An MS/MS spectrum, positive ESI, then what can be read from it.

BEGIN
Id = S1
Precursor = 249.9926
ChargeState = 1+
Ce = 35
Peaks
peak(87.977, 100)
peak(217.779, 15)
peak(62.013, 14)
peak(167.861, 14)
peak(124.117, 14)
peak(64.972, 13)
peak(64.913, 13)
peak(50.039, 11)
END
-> Reads as inorganic or metal-containing ion. Estimated probability 0.65. Observed at 7.4 min.

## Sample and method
Organism or sample type: Homo sapiens
Mass spectrometer: Thermo Orbitrap Fusion Lumos Tribrid
Clinical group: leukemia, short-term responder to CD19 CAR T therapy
Time: day 28 after CAR T infusion
Material: bone marrow serum
Method: HILIC positive
Treatment: CD19 CAR T cell therapy
Sample metadata: outcome: Short term responders
Data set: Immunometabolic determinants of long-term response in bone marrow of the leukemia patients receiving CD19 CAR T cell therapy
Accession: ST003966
